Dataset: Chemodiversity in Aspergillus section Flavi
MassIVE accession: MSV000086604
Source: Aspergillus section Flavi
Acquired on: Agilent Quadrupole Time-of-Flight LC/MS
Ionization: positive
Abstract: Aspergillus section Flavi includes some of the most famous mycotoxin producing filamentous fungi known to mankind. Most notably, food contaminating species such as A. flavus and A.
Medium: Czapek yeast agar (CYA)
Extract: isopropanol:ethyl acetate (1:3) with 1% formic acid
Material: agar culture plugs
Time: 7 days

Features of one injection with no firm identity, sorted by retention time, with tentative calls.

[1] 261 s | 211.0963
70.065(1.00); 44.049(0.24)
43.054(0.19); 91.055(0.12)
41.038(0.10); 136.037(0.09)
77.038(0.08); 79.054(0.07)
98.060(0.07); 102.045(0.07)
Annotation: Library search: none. No confident formula. Small ions: 91.055 C7H7+, 79.054 C6H7+, 77.038 C6H5+, 70.065 C4H8N+, 44.049 C2H6N+, 43.054 C3H7+, 41.038 C3H5+. Commonly read as 70.065 (proline immonium), though other structures fit.

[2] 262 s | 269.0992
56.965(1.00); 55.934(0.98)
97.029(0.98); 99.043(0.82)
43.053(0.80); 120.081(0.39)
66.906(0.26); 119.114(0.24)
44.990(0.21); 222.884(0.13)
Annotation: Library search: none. No confident formula. Small ions: 120.081 C8H10N+, 97.029 C5H5O2+, 43.053 C3H7+. Commonly read as 120.081 (phenylalanine immonium), though other structures fit.

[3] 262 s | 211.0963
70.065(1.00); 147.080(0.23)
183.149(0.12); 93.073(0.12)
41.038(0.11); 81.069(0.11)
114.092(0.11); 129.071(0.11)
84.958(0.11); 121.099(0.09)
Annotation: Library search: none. No confident formula. Mass differences fit CH2O2 + H2O to 147.080. Small ions: 81.069 C6H9+, 70.065 C4H8N+, 41.038 C3H5+. Commonly read as 70.065 (proline immonium), though other structures fit.

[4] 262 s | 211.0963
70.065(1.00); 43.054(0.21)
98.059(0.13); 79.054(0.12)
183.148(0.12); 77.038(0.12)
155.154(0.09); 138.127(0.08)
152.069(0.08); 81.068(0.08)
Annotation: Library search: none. No confident formula. Mass differences fit C5H8O4 to 79.054. Small ions: 79.054 C6H7+, 77.038 C6H5+, 70.065 C4H8N+, 43.054 C3H7+. Commonly read as 70.065 (proline immonium), though other structures fit.

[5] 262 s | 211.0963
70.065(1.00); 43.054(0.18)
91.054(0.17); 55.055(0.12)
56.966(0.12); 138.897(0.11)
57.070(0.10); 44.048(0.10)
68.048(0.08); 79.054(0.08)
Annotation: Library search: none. Tentative formulas, best first: C12H11N4+ (67% of fragment height). Small ions: 91.054 C7H7+, 79.054 C6H7+, 70.065 C4H8N+, 57.070 C4H9+, 55.055 C4H7+, 43.054 C3H7+. Commonly read as 91.054 (benzyl or tropylium), 70.065 (proline immonium), though other structures fit.

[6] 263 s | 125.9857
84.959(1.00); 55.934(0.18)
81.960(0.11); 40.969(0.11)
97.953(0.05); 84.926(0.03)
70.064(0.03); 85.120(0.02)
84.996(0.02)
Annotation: Likely inorganic or metal-containing ion. Estimated probability 0.80.

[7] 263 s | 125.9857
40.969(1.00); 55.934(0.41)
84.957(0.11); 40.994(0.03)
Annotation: Likely inorganic or metal-containing ion. Estimated probability 0.80.

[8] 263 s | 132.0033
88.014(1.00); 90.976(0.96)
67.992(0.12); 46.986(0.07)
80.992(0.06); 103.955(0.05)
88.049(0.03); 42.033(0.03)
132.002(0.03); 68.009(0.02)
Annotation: Likely inorganic or metal-containing ion. A better scan would help confirm this. Estimated probability 0.78.

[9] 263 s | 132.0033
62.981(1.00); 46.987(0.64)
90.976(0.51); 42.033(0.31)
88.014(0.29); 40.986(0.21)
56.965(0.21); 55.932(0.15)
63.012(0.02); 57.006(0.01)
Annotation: Likely inorganic or metal-containing ion. Estimated probability 0.80.

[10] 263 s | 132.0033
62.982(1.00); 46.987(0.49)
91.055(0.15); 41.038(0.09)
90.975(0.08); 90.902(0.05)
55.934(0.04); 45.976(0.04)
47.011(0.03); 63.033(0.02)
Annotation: Likely inorganic or metal-containing ion. Estimated probability 0.80.

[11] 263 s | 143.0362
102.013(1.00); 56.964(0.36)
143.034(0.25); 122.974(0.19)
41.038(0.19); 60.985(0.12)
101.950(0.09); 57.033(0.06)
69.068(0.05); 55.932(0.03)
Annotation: Tentative composition C6H8ClN2+. A better scan would help confirm this. Some main peaks are unassigned, so the spectrum may be mixed.

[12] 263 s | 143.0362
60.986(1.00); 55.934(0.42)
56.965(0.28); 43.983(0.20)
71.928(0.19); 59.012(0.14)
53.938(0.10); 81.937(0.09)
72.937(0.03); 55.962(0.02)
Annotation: Tentative composition C6H8ClN2+. A better scan would help confirm this. Some main peaks are unassigned, so the spectrum may be mixed.

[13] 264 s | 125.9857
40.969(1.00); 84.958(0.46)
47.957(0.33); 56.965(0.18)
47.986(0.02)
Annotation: Likely inorganic or metal-containing ion. A better scan would help confirm this. Estimated probability 0.78.

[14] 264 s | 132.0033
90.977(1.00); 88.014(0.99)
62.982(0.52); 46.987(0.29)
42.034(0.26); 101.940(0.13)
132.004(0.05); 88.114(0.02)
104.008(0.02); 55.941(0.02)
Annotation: Likely inorganic or metal-containing ion. A better scan would help confirm this. Estimated probability 0.78.

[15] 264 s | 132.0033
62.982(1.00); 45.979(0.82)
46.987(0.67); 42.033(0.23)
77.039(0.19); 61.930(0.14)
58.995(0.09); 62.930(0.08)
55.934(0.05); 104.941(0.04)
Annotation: Likely inorganic or metal-containing ion. Estimated probability 0.80.
